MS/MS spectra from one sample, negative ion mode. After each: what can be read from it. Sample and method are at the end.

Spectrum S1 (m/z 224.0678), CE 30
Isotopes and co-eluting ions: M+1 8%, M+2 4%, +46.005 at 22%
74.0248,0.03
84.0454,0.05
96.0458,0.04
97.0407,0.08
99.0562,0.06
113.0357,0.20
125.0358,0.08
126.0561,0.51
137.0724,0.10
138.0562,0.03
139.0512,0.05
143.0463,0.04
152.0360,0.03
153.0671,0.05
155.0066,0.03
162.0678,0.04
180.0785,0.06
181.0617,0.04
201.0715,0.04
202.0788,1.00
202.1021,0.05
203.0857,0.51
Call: Tentative composition C9H10N3O4-. Much of the strong signal is not assigned to this ion. tR 4.7 min.

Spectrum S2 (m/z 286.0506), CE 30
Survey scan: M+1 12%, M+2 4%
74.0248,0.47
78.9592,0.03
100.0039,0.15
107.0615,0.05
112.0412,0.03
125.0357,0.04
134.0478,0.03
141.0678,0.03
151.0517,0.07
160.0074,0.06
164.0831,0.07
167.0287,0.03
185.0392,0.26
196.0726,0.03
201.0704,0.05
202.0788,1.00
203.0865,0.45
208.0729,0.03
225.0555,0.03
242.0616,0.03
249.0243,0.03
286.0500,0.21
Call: Low-mass fragments fit 107.0615 C6H7N2-, 100.0039 C3H2NO3-, 74.0248 C2H4NO2-. tR 4.7 min.

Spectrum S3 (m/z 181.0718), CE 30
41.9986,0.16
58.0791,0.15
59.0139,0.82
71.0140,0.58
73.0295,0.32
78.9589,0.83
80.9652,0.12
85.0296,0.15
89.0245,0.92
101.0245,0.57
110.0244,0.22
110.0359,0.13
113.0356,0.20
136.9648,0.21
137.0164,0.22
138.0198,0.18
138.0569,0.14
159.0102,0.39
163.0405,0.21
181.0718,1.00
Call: Tentative composition C6H13O6-. The call may need more than this one scan. The spectrum may be mixed. tR 4.7 min.
Peaks: m/z 181.0718 precursor; m/z 101.0245 C4H5O3- loss of C2H8O3; m/z 89.0245 C3H5O3- loss of C3H8O3; m/z 85.0296 C4H5O2- loss of C2H8O4; m/z 73.0295 C3H5O2- loss of C3H8O4; m/z 71.0140 C3H3O2- loss of C3H10O4; m/z 59.0139 C2H3O2- loss of C4H10O4
Candidates, with the chance of each: Mannitol, OCC(O)C(O)C(O)C(O)CO as [M-H]-, p=10%; 3-methylperoxypropane-1,2-diol, COOCC(O)CO as [M+CH3COO]-, p=4%; not listed, p=86%

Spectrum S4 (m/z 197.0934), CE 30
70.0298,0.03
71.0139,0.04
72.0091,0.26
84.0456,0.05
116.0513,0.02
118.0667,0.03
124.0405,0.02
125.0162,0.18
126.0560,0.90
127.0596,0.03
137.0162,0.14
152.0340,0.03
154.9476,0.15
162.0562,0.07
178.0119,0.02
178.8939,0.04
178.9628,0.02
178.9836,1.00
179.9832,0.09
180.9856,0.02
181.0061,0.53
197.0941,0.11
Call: Low-mass fragments fit 126.0560 C6H8NO2-, 84.0456 C4H6NO-, 72.0091 C2H2NO2-. The spectrum may be mixed. tR 4.7 min.

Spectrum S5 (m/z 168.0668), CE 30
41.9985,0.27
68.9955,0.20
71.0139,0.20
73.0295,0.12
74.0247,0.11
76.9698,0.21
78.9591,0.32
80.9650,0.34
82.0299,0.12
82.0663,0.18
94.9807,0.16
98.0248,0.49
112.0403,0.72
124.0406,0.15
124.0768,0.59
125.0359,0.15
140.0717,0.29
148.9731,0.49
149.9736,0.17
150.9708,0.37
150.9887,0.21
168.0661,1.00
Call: Tentative composition C8H10NO3-. The spectrum may be mixed. tR 4.7 min.
Peaks: m/z 168.0661 precursor; m/z 140.0717 C7H10NO2- loss of CO; m/z 124.0768 C7H10NO- loss of CO2; m/z 124.0406 C6H6NO2- loss of C2H4O; m/z 112.0403 C5H6NO2- loss of C3H4O; m/z 98.0248 C4H4NO2- loss of C4H6O; m/z 82.0663 C5H8N- loss of C3H2O3; m/z 82.0299 C4H4NO- loss of C4H6O2; m/z 74.0247 C2H4NO2- loss of C6H6O; m/z 73.0295 C3H5O2- loss of C5H5NO; m/z 71.0139 C3H3O2- loss of C5H7NO; m/z 41.9985 CNO- loss of C7H10O2

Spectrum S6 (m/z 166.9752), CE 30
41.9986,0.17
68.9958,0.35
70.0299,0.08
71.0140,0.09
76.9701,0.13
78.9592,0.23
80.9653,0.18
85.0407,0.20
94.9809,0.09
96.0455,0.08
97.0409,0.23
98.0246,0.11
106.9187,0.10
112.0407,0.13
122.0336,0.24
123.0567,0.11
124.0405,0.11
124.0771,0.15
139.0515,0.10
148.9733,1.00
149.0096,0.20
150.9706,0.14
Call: Low-mass fragments fit 71.0140 C3H3O2-. The spectrum may be mixed. tR 4.7 min.

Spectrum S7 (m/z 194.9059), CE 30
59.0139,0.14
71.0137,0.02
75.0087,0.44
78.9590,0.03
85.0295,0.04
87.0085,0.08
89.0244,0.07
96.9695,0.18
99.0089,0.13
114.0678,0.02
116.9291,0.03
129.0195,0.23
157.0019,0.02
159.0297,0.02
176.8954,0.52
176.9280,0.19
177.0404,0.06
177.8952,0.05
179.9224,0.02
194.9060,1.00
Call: Mass differences fit H2O to 176.8954. The spectrum may be mixed. tR 4.7 min.

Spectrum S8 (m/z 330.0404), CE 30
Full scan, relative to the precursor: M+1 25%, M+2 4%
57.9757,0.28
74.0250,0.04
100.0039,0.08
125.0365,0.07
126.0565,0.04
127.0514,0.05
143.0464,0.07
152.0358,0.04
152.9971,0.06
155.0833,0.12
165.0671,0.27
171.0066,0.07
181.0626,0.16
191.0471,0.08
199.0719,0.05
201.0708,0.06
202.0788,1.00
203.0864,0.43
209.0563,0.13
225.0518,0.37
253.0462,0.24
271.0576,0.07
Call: Ion formula C11H12N3O7S-; adduct and structure open. A better scan would help confirm this. tR 4.7 min.

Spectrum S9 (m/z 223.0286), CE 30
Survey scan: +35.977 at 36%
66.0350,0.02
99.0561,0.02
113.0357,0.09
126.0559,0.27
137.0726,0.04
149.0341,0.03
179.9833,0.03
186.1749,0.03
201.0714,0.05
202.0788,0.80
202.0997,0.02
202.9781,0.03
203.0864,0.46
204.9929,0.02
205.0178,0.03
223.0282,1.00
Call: Not annotated. tR 4.7 min.

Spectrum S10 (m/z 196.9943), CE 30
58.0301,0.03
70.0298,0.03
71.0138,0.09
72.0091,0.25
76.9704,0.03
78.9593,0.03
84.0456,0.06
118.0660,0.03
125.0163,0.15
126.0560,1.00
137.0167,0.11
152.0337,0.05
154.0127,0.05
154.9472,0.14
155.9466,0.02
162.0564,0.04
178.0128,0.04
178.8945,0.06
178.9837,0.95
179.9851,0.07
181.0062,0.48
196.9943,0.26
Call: Mass differences fit H2O to 178.9837. The spectrum may be mixed. tR 4.7 min.

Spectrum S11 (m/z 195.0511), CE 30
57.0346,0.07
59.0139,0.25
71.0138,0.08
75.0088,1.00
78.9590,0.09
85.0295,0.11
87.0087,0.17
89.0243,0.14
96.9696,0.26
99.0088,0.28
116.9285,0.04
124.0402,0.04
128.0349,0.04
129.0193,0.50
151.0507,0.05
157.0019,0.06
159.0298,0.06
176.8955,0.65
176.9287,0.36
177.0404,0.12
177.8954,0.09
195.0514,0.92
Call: [M-H]- of C6H12O7; probably Gluconic acid, O=C(O)C(O)C(O)C(O)C(O)CO or a near isomer. The spectrum may be mixed. tR 4.7 min.
Peaks: m/z 195.0514 precursor; m/z 177.0404 C6H9O6- loss of H2O; m/z 159.0298 C6H7O5- loss of 2 H2O; m/z 129.0193 C5H5O4- loss of CH6O3; m/z 99.0088 C4H3O3- loss of C2H8O4; m/z 89.0243 C3H5O3- loss of C3H6O4; m/z 87.0087 C3H3O3- loss of C3H8O4; m/z 85.0295 C4H5O2- loss of C2H6O5; m/z 75.0088 C2H3O3- loss of C4H8O4; m/z 71.0138 C3H3O2- loss of C3H8O5; m/z 59.0139 C2H3O2- loss of C4H8O5; m/z 57.0346 C3H5O- loss of C3H6O6
Candidates for C6H12O7 [M-H]-, with the chance of each: Gluconic acid, O=C(O)C(O)C(O)C(O)C(O)CO, p=86%; not listed, p=14%

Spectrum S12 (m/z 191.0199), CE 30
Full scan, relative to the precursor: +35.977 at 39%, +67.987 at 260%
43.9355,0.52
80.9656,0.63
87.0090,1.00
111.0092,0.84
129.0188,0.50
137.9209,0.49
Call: Tentatively Citric acid, O=C(O)CC(O)(CC(=O)O)C(=O)O (C6H8O7, [M-H]-). tR 4.7 min.
Peaks: m/z 129.0188 C5H5O4- loss of CH2O3; m/z 111.0092 C5H3O3- loss of CH4O4; m/z 87.0090 C3H3O3- loss of C3H4O4
Candidates for C6H8O7 [M-H]-, with the chance of each: Citric acid, O=C(O)CC(O)(CC(=O)O)C(=O)O, p=61%; 2-(dioxiran-3-ylmethyl)-2-hydroxybutanedioic acid, O=C(O)CC(O)(CC1OO1)C(=O)O, p=7%; 4,5-dehydro-glucuronic acid, O=C(O)C1=C(O)C(O)C(O)C(O)O1, p=6%; not listed, p=26%

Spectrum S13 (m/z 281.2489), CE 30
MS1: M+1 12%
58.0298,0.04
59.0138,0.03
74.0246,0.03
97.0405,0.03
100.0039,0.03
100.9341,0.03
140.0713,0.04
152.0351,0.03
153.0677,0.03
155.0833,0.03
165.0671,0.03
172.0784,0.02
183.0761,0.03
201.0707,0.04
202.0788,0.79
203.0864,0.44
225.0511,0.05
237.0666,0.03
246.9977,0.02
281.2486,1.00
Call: Ion formula C18H33O2-; adduct and structure open. Much of the strong signal is not assigned to this ion. tR 4.7 min.

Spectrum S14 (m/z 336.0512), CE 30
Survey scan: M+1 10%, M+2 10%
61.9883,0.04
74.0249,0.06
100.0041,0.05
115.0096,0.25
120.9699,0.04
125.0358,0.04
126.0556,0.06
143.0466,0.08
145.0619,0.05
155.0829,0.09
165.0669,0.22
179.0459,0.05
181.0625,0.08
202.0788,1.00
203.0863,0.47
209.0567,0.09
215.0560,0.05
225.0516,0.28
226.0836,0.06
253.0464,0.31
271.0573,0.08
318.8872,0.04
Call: Low-mass fragments fit 155.0829 C7H11N2O2-, 143.0466 C5H7N2O3-, 126.0556 C6H8NO2-, 74.0249 C2H4NO2-. tR 4.7 min.

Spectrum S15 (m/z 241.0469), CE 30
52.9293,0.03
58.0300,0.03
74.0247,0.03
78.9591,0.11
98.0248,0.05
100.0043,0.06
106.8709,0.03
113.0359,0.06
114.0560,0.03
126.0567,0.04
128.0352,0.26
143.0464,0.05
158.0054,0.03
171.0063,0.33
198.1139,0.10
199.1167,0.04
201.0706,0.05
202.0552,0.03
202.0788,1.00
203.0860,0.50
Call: Ion formula C9H9N2O6-; adduct and structure open. A better scan would help confirm this. Much of the strong signal is not assigned to this ion. The spectrum may be mixed. tR 4.7 min.

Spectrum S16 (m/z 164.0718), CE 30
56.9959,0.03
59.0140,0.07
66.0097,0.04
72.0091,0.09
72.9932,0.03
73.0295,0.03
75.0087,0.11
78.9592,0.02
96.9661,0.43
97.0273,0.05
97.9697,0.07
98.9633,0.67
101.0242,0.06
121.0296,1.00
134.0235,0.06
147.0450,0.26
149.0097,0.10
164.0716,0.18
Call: [M-H]- of C9H11NO2; a weak lead is Phenylalanine, NC(Cc1ccccc1)C(=O)O or something close to it. The spectrum may be mixed. tR 4.7 min.
Peaks: m/z 164.0716 precursor; m/z 147.0450 C9H7O2- loss of NH3; m/z 121.0296 C7H5O2- loss of C2H5N; m/z 72.0091 C2H2NO2- loss of C7H8; m/z 59.0140 C2H3O2- loss of C7H7N
Candidates for C9H11NO2 [M-H]-, with the chance of each: Phenylalanine, NC(Cc1ccccc1)C(=O)O, p=47%; not listed, p=53%

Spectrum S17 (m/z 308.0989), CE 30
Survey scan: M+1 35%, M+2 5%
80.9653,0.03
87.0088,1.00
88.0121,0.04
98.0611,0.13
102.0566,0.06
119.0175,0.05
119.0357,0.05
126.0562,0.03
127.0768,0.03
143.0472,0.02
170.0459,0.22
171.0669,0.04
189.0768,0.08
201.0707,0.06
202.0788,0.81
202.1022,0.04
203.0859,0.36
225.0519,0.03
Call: Low-mass fragments fit 170.0459 C7H8NO4-, 98.0611 C5H8NO-, 87.0088 C3H3O3-. tR 4.7 min.

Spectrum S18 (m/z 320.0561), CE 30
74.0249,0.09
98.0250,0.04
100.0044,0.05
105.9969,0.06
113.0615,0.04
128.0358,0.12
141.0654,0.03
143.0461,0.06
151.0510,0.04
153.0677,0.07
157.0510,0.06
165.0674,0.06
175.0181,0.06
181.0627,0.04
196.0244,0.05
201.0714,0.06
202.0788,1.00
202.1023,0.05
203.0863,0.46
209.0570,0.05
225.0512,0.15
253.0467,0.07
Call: Ion formula C10H14N3O7S-; adduct and structure open. A better scan would help confirm this. tR 4.7 min.
Peaks: m/z 253.0467 C10H9N2O6- loss of H5NOS; m/z 225.0512 C9H9N2O5- loss of CH5NO2S; m/z 209.0570 C9H9N2O4- loss of CH5NO3S; m/z 196.0244 C8H6NO5- loss of C2H8N2O2S; m/z 181.0627 C8H9N2O3- loss of C2H5NO4S; m/z 175.0181 C5H7N2O3S- loss of C5H7NO4; m/z 165.0674 C8H9N2O2- loss of C2H5NO5S; m/z 157.0510 C7H9O4- loss of C3H5N3O3S; m/z 153.0677 C7H9N2O2- loss of C3H5NO5S; m/z 143.0461 C5H7N2O3- loss of C5H7NO4S; m/z 128.0358 C5H6NO3- loss of C5H8N2O4S; m/z 105.9969 C2H4NO2S-; m/z 100.0044 C3H2NO3-; m/z 74.0249 C2H4NO2-

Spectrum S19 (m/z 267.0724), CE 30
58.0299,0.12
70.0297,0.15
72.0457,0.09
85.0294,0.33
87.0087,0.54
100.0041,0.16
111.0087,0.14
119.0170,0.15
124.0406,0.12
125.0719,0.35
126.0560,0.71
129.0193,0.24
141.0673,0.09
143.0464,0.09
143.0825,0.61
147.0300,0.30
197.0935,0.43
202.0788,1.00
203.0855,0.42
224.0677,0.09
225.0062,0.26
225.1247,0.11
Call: Ion formula C9H15O9-; adduct and structure open. A better scan would help confirm this. Much of the strong signal is not assigned to this ion. The spectrum may be mixed. tR 4.7 min.

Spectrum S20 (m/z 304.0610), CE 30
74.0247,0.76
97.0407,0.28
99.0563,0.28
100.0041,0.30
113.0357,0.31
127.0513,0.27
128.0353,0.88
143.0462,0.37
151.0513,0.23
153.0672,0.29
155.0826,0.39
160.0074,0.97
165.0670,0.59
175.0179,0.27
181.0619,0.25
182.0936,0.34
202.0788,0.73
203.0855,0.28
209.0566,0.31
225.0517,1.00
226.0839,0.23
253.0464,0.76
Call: Mass differences fit C5H7NO3 to 175.0179. Ranked ion formulas (unconfirmed): C10H14N3O6S- (90% of fragment height). If right, neutral C10H15N3O6S, [M-H]-. Under C10H14N3O6S-: fragments: 253.0464 C10H9N2O6-, 226.0839 C9H12N3O4-, 225.0517 C9H9N2O5-, 209.0566 C9H9N2O4-, 182.0936 C8H12N3O2-, 181.0619 C8H9N2O3-, 175.0179 C5H7N2O3S-, 165.0670 C8H9N2O2-, 160.0074 C5H6NO3S-, 155.0826 C7H11N2O2-, 153.0672 C7H9N2O2-, 151.0513 C7H7N2O2-, 143.0462 C5H7N2O3-, 128.0353 C5H6NO3-, 127.0513 C5H7N2O2-, 113.0357 C4H5N2O2-, 100.0041 C3H2NO3-, 99.0563 C4H7N2O-, 97.0407 C4H5N2O-, 74.0247 C2H4NO2-. tR 4.7 min.

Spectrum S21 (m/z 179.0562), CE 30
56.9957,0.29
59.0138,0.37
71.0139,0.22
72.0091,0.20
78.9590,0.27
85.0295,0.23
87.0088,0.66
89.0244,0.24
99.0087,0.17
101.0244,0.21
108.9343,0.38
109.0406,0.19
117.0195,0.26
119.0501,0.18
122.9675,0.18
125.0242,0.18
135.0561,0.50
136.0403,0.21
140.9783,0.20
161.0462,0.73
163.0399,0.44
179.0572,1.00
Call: [M-H]- of C6H12O6; a weak lead is myo-Inositol, OC1C(O)C(O)C(O)C(O)C1O or something close to it. The spectrum may be mixed. tR 4.7 min.

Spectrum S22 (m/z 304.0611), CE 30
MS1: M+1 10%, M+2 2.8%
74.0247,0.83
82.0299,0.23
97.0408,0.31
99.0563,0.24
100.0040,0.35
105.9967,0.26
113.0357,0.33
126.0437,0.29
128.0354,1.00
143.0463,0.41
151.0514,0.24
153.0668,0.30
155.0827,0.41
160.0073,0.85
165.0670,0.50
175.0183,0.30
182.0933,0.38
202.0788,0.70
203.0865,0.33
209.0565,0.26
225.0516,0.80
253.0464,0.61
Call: Mass differences fit C5H7NO3 to 175.0183. Ranked ion formulas (unconfirmed): C10H14N3O6S- (89% of fragment height). If right, neutral C10H15N3O6S, [M-H]-. Under C10H14N3O6S-: fragments: 253.0464 C10H9N2O6-, 225.0516 C9H9N2O5-, 209.0565 C9H9N2O4-, 182.0933 C8H12N3O2-, 175.0183 C5H7N2O3S-, 165.0670 C8H9N2O2-, 160.0073 C5H6NO3S-, 155.0827 C7H11N2O2-, 153.0668 C7H9N2O2-, 151.0514 C7H7N2O2-, 143.0463 C5H7N2O3-, 128.0354 C5H6NO3-, 113.0357 C4H5N2O2-, 105.9967 C2H4NO2S-, 100.0040 C3H2NO3-, 99.0563 C4H7N2O-, 97.0408 C4H5N2O-, 82.0299 C4H4NO-, 74.0247 C2H4NO2-. tR 4.7 min.

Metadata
MS platform: Thermo Orbitrap Exploris 120
Sample: run type: pooled QC; chromatography: HILIC; ACQUITY UPLC BEH Amide (150 x 2.1 mm, 1.7 μm); material: Tumor cells
Data set: Comparative Untargeted Metabolomics of TIGAR-Knockout and Control HT29 CL.16E Cells
